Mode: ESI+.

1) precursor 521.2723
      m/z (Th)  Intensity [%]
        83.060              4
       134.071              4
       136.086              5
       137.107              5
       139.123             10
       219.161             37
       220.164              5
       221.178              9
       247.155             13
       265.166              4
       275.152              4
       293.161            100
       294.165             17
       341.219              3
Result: Low-mass fragments fit 139.123 C8H15N2+, 137.107 C8H13N2+. Eluted at 57 s.

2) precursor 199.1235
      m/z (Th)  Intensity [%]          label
        79.055              3
        86.096              6
       103.055              2
       105.070            100 C8H9+ loss of C5H6N2
       106.073              8
       153.067             10
       157.110             10
       178.087              2
       199.123             65    precursor
Result: Tentative composition C13H15N2+. This spectrum alone may not be enough to confirm it. Eluted at 75 s.
Structure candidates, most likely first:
0.45 1-[(3-methylphenyl)methyl]pyridin-1-ium-2-amine, Cc1cccc(C[n+]2ccccc2N)c1 as [M]+
0.07 1-[(3-methylphenyl)methyl]pyridin-4-imine, Cc1cccc(Cn2ccc(=N)cc2)c1 as [M]+
0.48 something else

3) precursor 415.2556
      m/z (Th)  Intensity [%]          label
        86.096             29      C5H12N+
       159.093             16
       169.134             20    C9H17N2O+
       183.114             20
       183.149             32   C10H19N2O+
       197.128             50  C10H17N2O2+
       211.145             29  C11H19N2O2+
       219.135             16   C9H19N2O4+
       244.129             13  C10H18N3O4+
       256.147             16
       284.141             23
       310.212             26  C16H28N3O3+
       316.188             93 C14H26N3O5+ loss of C5H9NO
       415.256            100    precursor
Result: C19H35N4O6+; most likely C19H34N4O6 as [M+H]+. No structure assigned. Eluted at 89 s.
Structure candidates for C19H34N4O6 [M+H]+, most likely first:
0.07 CC(C)CC(NC(=O)C1CCCN1C(=O)C(N)C(C)C)C(=O)NC(CO)C(=O)O (in silico)
0.05 CCC(C)C(NC(=O)C1CCCN1C(=O)C(N)C(C)C)C(=O)NC(CO)C(=O)O (in silico)
0.88 something else

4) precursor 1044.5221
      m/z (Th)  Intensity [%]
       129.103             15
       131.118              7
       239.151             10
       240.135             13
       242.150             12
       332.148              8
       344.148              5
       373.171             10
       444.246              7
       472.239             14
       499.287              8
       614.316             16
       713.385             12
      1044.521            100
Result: Low-mass fragments fit 131.118 C6H15N2O+, 129.103 C6H13N2O+. Eluted at 112 s.

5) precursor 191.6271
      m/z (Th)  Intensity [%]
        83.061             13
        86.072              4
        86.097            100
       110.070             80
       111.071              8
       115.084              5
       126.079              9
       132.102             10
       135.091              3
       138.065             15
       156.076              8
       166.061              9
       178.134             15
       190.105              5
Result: No confident match or formula. Eluted at 125 s.

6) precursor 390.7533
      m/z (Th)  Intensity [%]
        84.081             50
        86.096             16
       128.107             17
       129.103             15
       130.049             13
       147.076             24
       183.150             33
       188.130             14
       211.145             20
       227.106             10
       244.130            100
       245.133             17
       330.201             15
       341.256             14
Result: Low-mass fragments fit 147.076 C5H11N2O3+, 130.049 C5H8NO3+, 129.103 C6H13N2O+, 128.107 C7H14NO+, 86.096 C5H12N+, 84.081 C5H10N+. Often a marker: 86.096 (leucine or isoleucine immonium), 84.081 (lysine or pipecolate immonium); isomers are possible. Eluted at 142 s.

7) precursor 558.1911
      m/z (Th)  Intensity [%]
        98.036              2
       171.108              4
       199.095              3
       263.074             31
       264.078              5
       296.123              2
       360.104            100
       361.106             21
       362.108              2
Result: Ranked ion formulas (unconfirmed): C27H32N3O8S+, score 0.08. Eluted at 158 s.

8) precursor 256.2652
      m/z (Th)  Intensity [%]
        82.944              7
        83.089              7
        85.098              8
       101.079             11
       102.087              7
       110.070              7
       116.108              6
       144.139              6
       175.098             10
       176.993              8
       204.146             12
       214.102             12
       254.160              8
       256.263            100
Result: Tentative composition C16H34NO+. A better scan would help confirm this. Eluted at 376 s.

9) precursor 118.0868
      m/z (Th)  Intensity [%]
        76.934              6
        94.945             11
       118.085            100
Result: Tentative composition C5H12NO2+. A better scan would help confirm this. Eluted at 545 s.

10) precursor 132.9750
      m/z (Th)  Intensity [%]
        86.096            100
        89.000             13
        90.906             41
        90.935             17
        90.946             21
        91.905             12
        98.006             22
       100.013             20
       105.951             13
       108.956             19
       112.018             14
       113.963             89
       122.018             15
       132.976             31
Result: Reads as inorganic or metal-containing ion. Eluted at 612 s.

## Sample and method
Species: Escherichia coli
Acquired on: maXis 4G
Preparation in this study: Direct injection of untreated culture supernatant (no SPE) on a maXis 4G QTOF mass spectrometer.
Method: direct injection, maXis 4G
Setting: American Gut bloom isolates
Extract: untreated, no SPE
Material: culture supernatant
Project: AMG Bloom Attack untreated supernatant
